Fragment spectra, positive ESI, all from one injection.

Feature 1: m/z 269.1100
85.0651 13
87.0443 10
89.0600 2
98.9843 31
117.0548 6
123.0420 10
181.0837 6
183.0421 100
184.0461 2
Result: By mass alone: 117.0548 C5H9O3+, 87.0443 C4H7O2+, 85.0651 C5H9O+. No formula scored well. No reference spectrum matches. tR 115 s.

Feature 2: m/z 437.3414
52.9865 4
57.0704 22 C4H9+
70.9047 5
71.0856 6 C5H11+
79.8760 5
89.0597 9
133.0865 6
233.1900 100 C16H25O+
381.2784 48 C26H37O2+ (loss of C4H8)
437.3399 48 precursor
Result: C30H45O2+; most likely C30H44O2 as [M+H]+. No structure assigned. tR 374 s.
Chance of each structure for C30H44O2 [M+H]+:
- COc1c(C(C)(C)C)cc(C=C2C=C(C(C)(C)C)C(=O)C(C(C)(C)C)=C2)cc1C(C)(C)C (22%)
- CC(C)(C)c1cc(C=Cc2cc(C(C)(C)C)c(O)c(C(C)(C)C)c2)cc(C(C)(C)C)c1O (4%)
- CC1c2cc(C(C)(C)C)cc(C(C)(C)C)c2OC12C=C(C(C)(C)C)C=C(C(C)(C)C)C2=O (4%)
- other (70%)

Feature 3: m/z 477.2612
57.0704 100 C4H9+
80.0268 6
80.9481 14
165.0906 9 C10H13O2+
165.1273 10 C11H17O+
175.1122 14 C12H15O+
179.1075 6 C11H15O2+
192.8868 6
193.1229 30 C12H17O2+
194.1298 30 C12H18O2+•
195.1326 7
227.1042 9 C13H16NaO2+
233.1541 29 C15H21O2+
239.7493 7
242.8486 8
335.9887 6
343.2252 9 C20H32NaO3+
385.2371 36
386.2411 8
447.3445 11
Result: Ion formula probably C28H38NaO5+. This ion alone may not settle the call. tR 317 s.

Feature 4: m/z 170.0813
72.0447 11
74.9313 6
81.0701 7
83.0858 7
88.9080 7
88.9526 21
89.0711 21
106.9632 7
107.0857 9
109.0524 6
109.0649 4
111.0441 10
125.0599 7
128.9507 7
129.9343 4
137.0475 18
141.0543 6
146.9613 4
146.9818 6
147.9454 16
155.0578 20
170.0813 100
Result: C8H12NO3+; most likely C8H11NO3 as [M+H]+. No structure assigned. tR 67 s.

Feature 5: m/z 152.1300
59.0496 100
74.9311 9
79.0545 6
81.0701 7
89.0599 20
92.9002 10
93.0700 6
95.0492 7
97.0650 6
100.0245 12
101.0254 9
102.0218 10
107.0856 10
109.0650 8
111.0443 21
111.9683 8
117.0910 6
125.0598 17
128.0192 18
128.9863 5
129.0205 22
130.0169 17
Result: By mass alone: 107.0856 C8H11+, 93.0700 C7H9+, 81.0701 C6H9+, 79.0545 C6H7+. No formula scored well. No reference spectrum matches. tR 37 s.

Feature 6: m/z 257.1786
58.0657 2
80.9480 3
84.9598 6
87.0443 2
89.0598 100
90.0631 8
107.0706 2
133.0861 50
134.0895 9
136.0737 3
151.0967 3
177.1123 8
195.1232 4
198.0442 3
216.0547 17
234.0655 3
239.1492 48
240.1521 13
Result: Ion formula probably C10H26NO6+. The selected precursor is its M+1 isotope peak. tR 62 s.

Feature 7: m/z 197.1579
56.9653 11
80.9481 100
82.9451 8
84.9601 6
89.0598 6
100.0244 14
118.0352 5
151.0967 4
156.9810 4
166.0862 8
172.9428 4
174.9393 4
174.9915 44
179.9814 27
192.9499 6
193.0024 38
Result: Ion formula probably C8H22NO4+. The selected precursor is its M+1 isotope peak. tR 24 s.

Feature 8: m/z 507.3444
71.9831 2
80.9481 5
184.8888 3
233.1901 100 C16H25O+
234.1935 11
255.1715 4
275.1613 28 C15H24NaO3+
330.1102 3
507.3442 46 precursor
Result: Ion formula probably C31H48NaO4+. This ion alone may not settle the call. tR 349 s.

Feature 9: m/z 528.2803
57.0704 100 C4H9+
62.0926 4
63.9653 3
80.9480 8
89.0599 6 C4H9O2+
98.0257 4
101.0711 6
123.9330 4
163.1118 6 C11H15O+
183.1368 4
191.0350 4 C10H7O4+
191.1070 10 C12H15O2+
219.1033 6
223.1326 6 C13H19O3+
233.1904 9 C16H25O+
249.1486 5 C15H21O3+
265.1772 4
275.1647 11 C17H23O3+
279.1955 7 C17H27O3+
289.1805 6 C18H25O3+
454.7491 5
465.2473 18 C25H37O8+ (loss of CH5NO2)
Result: C26H42NO10+; most likely C26H38O10 as [M+NH4]+. No structure assigned. A better scan would help confirm this. tR 285 s.

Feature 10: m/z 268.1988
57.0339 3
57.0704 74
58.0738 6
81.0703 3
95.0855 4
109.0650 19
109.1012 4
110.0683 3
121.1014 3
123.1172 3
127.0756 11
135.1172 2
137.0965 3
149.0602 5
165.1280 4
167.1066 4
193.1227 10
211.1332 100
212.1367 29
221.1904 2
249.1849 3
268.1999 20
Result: By mass alone: 57.0704 C4H9+. No formula scored well. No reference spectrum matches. tR 245 s.

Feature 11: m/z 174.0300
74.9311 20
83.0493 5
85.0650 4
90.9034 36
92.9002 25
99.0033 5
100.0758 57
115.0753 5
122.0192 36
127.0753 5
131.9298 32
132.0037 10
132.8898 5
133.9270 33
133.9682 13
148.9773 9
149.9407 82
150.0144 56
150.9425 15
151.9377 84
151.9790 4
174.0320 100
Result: By mass alone: 85.0650 C5H9O+, 83.0493 C5H7O+. No formula scored well. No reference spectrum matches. tR 91 s.

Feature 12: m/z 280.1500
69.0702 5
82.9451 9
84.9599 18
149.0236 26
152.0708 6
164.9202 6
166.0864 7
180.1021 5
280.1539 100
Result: By mass alone: 69.0702 C5H9+. No formula scored well. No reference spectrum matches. tR 67 s.

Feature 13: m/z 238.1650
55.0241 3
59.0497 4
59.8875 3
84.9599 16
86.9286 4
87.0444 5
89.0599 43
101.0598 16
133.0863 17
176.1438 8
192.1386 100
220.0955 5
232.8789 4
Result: Ion formula probably C10H24NO5+. tR 90 s.

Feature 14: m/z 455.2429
57.0704 86 C4H9+
59.0609 7
69.0703 13 C5H9+
97.0648 22 C6H9O+
101.0711 17
109.1012 6 C8H13+
165.0909 17 C10H13O2+
223.0765 15 C15H11O2+
227.1074 5 C15H15O2+
239.1069 35 C16H15O2+
240.0783 14 C15H12O3+•
255.1010 36 C16H15O3+
271.1328 25 C17H19O3+
283.0969 60 C17H15O4+
299.1268 5 C18H19O4+
325.1070 5 C19H17O5+
339.1592 100 C21H23O4+
352.2025 15 C23H28O3+•
355.1911 15 C22H27O4+
381.1696 19 C23H25O5+ (loss of C4H10O)
395.2223 56 C25H31O4+ (loss of C2H4O2)
447.3460 7
Result: Ion formula probably C27H35O6+. tR 267 s.

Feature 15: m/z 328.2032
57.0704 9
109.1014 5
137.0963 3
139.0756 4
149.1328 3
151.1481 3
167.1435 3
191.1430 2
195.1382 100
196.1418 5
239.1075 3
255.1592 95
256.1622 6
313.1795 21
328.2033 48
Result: By mass alone: 109.1014 C8H13+, 57.0704 C4H9+. No formula scored well. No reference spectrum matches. tR 279 s.

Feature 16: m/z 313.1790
57.0704 16 C4H9+
69.0703 4 C5H9+
71.0862 2 C5H11+
80.9481 12
81.0700 2 C6H9+
83.0857 2 C6H11+
93.0706 2 C7H9+
95.0855 2 C7H11+
109.1010 2 C8H13+
121.1021 2 C9H13+
123.1167 2 C9H15+
198.1041 3 C14H14O+•
211.1122 3 C15H15O+
213.1276 4 C15H17O+
239.1422 2 C17H19O+ (loss of C3H6O2)
242.0951 3 C15H14O3+•
254.1670 7 C18H22O+•
257.1173 6 C16H17O3+ (loss of C4H8)
267.1734 3 C19H23O+ (loss of CH2O2)
269.1898 18 C19H25O+ (loss of CO2)
271.1665 3
313.1794 100 precursor
Result: C20H25O3+; most likely C20H24O3 as [M+H]+. No structure assigned. tR 291 s.

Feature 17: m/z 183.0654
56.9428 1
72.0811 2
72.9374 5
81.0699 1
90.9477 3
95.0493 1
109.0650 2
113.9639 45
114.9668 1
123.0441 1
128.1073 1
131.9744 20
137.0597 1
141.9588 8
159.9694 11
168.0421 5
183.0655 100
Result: C9H11O4+; most likely C9H10O4 as [M+H]+. No structure assigned. tR 66 s.

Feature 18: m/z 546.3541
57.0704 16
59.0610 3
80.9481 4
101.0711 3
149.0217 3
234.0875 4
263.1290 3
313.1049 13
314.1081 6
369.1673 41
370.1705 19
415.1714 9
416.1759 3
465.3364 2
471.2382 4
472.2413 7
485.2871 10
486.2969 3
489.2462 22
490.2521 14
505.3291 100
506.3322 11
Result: Ion formula C26H54NNaO7P+; adduct and structure open. This ion alone may not settle the call. tR 323 s.

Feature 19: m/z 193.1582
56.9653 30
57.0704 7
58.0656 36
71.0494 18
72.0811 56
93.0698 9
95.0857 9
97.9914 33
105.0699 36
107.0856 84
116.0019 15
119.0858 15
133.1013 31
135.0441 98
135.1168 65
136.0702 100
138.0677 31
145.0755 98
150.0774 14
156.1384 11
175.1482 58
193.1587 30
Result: Ion formula probably C13H21O+. Some main peaks are unassigned, so the spectrum may be mixed. tR 151 s.

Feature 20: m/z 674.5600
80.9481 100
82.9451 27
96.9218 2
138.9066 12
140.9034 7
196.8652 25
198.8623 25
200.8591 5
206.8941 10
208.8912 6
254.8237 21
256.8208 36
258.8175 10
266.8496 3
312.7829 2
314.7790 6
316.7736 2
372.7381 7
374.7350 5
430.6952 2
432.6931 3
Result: Likely inorganic or metal-containing ion. tR 17 s.

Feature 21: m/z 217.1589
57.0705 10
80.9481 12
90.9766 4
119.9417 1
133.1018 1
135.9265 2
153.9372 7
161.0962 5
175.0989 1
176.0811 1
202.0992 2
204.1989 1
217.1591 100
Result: Ion formula C15H21O+; adduct and structure open. A better scan would help confirm this. tR 341 s.

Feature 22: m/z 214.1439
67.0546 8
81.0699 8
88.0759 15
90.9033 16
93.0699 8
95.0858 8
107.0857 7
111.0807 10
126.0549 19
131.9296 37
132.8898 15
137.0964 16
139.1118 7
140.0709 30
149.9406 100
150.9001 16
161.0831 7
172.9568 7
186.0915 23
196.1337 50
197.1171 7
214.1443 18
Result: Ion formula C11H20NO3+; adduct and structure open. tR 139 s.

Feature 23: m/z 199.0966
55.0547 5 C4H7+
57.0704 6 C4H9+
69.0703 9 C5H9+
74.0968 18
74.9314 6
80.9480 3
83.0860 7 C6H11+
93.0700 4 C7H9+
97.1016 2
100.0759 4
111.0806 12 C7H11O+ (loss of C3H4O3)
111.1172 3
125.0023 4
128.9507 12
133.9682 3
135.9458 4
143.0860 3
146.9616 10
158.9618 4
167.0706 84 C9H11O3+ (loss of CH4O)
168.0739 4
199.0968 100 precursor
Result: C10H15O4+; most likely C10H14O4 as [M+H]+. No structure assigned. tR 243 s.
Chance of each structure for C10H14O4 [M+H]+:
- methyl 2,6-dimethoxycyclohexa-2,5-diene-1-carboxylate, COC(=O)C1C(OC)=CCC=C1OC (34%)
- COC(=O)C=C1C(=O)OC(C)(C)C1C (8%)
- COC(=O)C1CC(C)C(O)=C(C)C1=O (8%)
- other (50%)

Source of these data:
Source given for the study: environmental samples
MS platform: Q Exactive
Preparation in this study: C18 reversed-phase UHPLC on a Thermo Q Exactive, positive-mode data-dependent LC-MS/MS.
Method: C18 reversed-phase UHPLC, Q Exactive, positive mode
Data set: EMP 500 Metabolomics
Tags: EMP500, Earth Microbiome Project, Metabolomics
